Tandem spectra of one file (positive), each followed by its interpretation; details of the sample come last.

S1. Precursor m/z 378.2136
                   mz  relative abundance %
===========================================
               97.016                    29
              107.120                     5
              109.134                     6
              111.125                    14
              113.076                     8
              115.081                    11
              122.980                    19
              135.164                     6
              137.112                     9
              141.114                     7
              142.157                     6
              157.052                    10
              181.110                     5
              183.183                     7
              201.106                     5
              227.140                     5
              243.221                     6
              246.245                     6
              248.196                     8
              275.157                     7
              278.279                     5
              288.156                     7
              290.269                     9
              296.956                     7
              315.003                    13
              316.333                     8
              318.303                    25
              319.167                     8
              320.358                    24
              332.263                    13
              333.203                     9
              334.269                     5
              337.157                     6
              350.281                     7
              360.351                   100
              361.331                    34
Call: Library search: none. No formula scored well. Low-mass fragments fit 157.052 C8H5N4+, 141.114 C6H13N4+. Elutes at 0.4 min.

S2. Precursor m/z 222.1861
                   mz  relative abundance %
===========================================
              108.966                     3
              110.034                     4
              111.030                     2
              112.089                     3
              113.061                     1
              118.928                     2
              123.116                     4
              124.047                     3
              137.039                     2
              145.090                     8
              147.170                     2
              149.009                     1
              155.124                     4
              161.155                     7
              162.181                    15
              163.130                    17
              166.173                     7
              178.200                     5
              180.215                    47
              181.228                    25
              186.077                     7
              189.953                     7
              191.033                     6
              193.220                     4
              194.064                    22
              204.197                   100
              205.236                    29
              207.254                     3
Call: Ion formula probably C14H24NO+. Some main peaks are unassigned, so the spectrum may be mixed. Elutes at 2.0 min.

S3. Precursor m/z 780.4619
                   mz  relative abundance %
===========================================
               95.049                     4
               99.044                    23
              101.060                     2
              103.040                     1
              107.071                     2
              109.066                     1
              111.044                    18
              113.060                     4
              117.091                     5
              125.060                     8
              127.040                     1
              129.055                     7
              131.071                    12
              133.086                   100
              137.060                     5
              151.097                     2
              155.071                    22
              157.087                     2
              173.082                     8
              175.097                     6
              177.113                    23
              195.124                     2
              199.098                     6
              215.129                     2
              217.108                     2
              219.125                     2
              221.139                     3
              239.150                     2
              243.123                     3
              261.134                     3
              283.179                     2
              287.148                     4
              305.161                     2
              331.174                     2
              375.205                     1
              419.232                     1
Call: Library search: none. No formula scored well. Low-mass fragments fit 155.071 C8H11O3+, 133.086 C6H13O3+, 131.071 C6H11O3+, 129.055 C6H9O3+, 125.060 C7H9O2+, 111.044 C6H7O2+, 99.044 C5H7O2+. Possible markers: 133.086 (polyethylene glycol unit). Elutes at 2.4 min.

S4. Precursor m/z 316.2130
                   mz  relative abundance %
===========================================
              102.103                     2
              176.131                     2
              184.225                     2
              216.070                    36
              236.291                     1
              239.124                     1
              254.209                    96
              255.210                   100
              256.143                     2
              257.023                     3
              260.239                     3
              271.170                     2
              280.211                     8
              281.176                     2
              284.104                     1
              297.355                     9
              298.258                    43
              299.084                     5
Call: Ion formula probably C16H30NO5+. A better scan would help confirm this. Some main peaks are unassigned, so the spectrum may be mixed. Elutes at 3.3 min.

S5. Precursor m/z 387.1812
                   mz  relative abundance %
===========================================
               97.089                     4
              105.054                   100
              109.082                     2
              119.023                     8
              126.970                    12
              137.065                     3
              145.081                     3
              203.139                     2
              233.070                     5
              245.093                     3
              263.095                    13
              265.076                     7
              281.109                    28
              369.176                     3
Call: Ion formula probably C22H27O6+. A better scan would help confirm this. Elutes at 3.4 min.

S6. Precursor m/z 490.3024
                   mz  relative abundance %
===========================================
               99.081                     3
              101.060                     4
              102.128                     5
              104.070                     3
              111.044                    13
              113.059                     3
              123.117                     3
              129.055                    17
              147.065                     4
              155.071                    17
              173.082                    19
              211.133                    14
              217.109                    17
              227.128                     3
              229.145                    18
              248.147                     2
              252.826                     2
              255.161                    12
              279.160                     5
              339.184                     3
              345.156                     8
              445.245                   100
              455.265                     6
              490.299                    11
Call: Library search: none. Formula candidates: C24H44NO9+, score 0.81. Assuming C24H44NO9+: peaks explained: 455.265 C24H39O8+, 445.245 C22H37O9+, 345.156 C16H25O8+, 255.161 C14H23O4+, 229.145 C12H21O4+, 217.109 C10H17O5+, 211.133 C12H19O3+, 173.082 C8H13O4+, 155.071 C8H11O3+, 147.065 C6H11O4+, 129.055 C6H9O3+, 111.044 C6H7O2+. Neutral losses: C2H7N to 445.245. Elutes at 3.6 min.

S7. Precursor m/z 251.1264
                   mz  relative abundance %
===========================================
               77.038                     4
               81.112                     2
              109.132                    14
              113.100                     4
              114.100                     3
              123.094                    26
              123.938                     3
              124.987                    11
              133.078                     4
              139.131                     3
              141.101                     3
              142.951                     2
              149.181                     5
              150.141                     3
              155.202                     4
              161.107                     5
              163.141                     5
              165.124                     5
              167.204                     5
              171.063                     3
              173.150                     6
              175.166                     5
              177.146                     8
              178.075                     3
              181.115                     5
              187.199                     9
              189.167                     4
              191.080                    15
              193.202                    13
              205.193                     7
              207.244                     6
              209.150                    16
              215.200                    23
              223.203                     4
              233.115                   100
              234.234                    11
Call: Ion formula probably C12H20NaO4+. Some main peaks are unassigned, so the spectrum may be mixed. Elutes at 3.7 min.

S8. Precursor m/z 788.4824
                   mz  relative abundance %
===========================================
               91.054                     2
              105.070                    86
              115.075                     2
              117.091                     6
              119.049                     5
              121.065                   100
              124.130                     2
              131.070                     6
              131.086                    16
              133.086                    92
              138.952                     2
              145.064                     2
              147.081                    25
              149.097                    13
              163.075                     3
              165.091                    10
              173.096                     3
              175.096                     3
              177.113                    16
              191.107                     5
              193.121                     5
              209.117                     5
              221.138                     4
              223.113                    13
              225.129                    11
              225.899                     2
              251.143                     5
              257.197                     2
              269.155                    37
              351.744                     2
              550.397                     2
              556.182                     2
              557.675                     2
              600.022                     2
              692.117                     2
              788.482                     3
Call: Likely formula C40H66O14 ([M+NH4]+, ion C40H70NO14+). Elutes at 3.8 min.
Peak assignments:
- 105.070: C8H9+
- 117.091: C6H13O2+
- 119.049: C8H7O+
- 121.065: C8H9O+
- 131.070: C6H11O3+
- 131.086: C10H11+
- 133.086: C6H13O3+
- 147.081: C10H11O+
- 149.097: C10H13O+
- 165.091: C10H13O2+
- 177.113: C8H17O4+
- 191.107: C12H15O2+
- 223.113: C16H15O+
- 225.129: C16H17O+
- 251.143: C18H19O+
- 269.155: C18H21O2+
- 788.482: C40H70NO14+ precursor

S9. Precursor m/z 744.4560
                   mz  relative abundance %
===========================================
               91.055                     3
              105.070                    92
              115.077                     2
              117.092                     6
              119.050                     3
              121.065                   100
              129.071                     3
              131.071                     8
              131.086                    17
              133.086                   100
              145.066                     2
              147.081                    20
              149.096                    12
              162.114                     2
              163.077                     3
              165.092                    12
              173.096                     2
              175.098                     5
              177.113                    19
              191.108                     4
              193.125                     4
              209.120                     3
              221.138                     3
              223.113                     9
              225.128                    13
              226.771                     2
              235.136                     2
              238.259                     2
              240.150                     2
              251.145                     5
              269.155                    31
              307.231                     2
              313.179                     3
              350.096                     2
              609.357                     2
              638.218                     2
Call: Likely formula C38H62O13 ([M+NH4]+, ion C38H66NO13+). Elutes at 3.9 min.
Chance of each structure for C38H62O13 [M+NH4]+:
- OCCOCCOCCOCCOCCOCCOCCOCCOCCOCCOCCOCCOc1ccc(CCc2ccccc2)cc1 (in silico), p=9%
- CC(c1ccccc1)c1ccc(OCCOCCOCCOCCOCCOCCOCCOCCOCCOCCOCCOCCO)cc1 (in silico), p=4%
- OCCOCCOCCOCCOCCOCCOCCOCCOCCOCCOCCOCCOc1ccccc1CCc1ccccc1 (in silico), p=3%
- other, p=84%
Peak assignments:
- 105.070: C8H9+
- 117.092: C6H13O2+
- 121.065: C8H9O+
- 131.071: C6H11O3+
- 131.086: C10H11+
- 133.086: C6H13O3+
- 147.081: C10H11O+
- 149.096: C10H13O+
- 165.092: C10H13O2+
- 175.098: C8H15O4+
- 177.113: C8H17O4+
- 223.113: C16H15O+
- 225.128: C16H17O+
- 251.145: C18H19O+
- 269.155: C18H21O2+

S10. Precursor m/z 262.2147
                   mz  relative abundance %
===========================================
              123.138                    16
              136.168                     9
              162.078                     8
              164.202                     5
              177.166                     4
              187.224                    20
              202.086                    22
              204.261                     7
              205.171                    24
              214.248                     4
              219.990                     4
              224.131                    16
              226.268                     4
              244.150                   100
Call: Ion formula probably C15H29NNaO+. Another ion of the same compound would help confirm this. Some main peaks are unassigned, so the spectrum may be mixed. Elutes at 5.1 min.

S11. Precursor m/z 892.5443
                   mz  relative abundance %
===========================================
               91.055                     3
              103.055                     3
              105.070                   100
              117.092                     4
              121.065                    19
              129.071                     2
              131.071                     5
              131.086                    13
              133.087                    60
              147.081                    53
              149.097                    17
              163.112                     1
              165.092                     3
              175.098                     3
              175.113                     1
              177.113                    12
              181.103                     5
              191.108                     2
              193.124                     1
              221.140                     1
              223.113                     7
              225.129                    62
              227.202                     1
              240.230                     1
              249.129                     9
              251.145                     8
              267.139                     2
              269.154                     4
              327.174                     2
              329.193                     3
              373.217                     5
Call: Ion formula probably C48H78NO14+. Elutes at 5.3 min.
Chance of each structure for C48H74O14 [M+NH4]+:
- CC(c1ccccc1)c1ccc(OCCOCCOCCOCCOCCOCCOCCOCCOCCOCCOCCOCCOCCO)c(C(C)c2ccccc2)c1, p=23%
- other, p=77%
Peak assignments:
- 105.070: C8H9+
- 121.065: C8H9O+
- 131.071: C6H11O3+
- 131.086: C10H11+
- 147.081: C10H11O+
- 149.097: C10H13O+
- 181.103: C14H13+
- 223.113: C16H15O+
- 225.129: C16H17O+
- 249.129: C18H17O+
- 251.145: C18H19O+
- 269.154: C18H21O2+
- 373.217: C26H29O2+

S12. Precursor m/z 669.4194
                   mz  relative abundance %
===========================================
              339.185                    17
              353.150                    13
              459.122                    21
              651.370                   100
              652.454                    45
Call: Ion formula C34H62NaO11+; adduct and structure open. Another ion of the same compound would help confirm this. Elutes at 5.8 min.

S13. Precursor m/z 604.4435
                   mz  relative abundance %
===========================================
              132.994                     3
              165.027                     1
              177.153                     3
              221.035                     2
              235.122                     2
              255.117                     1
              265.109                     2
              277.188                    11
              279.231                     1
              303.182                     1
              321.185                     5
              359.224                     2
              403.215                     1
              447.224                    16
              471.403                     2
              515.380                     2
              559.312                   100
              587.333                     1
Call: Ion formula C32H62NO9+; adduct and structure open. A better scan would help confirm this. Some main peaks are unassigned, so the spectrum may be mixed. Elutes at 6.0 min.

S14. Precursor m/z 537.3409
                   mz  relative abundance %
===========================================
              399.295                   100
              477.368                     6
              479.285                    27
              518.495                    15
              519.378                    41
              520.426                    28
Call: Ion formula C28H50NaO8+; adduct and structure open. Another ion of the same compound would help confirm this. Elutes at 6.1 min.

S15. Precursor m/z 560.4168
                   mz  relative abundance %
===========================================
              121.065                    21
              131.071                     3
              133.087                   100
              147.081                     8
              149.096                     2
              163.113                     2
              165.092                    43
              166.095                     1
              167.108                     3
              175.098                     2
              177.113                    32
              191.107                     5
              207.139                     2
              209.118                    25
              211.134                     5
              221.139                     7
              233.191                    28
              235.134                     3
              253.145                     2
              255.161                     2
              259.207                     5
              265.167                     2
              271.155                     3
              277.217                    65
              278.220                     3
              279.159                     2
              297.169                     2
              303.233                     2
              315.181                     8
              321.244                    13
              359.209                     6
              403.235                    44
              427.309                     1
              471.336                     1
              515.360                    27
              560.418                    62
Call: Tentatively CCOCCOCCOCCOCCOCCOCCOCCOc1ccc(C(C)(C)CC(C)(C)C)cc1 (C30H54O8, [M+NH4]+). Elutes at 6.1 min.
Chance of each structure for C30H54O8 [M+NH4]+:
- CCOCCOCCOCCOCCOCCOCCOCCOc1ccc(C(C)(C)CC(C)(C)C)cc1, p=51%
- other, p=49%
Peak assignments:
- 121.065: C8H9O+
- 147.081: C10H11O+
- 165.092: C10H13O2+
- 191.107: C12H15O2+
- 209.118: C12H17O3+
- 211.134: C12H19O3+
- 233.191: C16H25O+
- 259.207: C18H27O+
- 277.217: C18H29O2+
- 315.181: C16H27O6+
- 359.209: C18H31O7+
- 403.235: C20H35O8+
- 515.360: C28H51O8+ (C2H7N lost)
- 560.418: C30H58NO8+ precursor

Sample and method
Organism or sample type: Homo sapiens
MS platform: LTQ Orbitrap Velos
Study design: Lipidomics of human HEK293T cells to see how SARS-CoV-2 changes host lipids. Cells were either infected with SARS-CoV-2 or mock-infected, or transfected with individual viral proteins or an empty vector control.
Material: cells
Treatment: mock infection
Time: 24 h
Strain: HEK293T-ACE2
Title: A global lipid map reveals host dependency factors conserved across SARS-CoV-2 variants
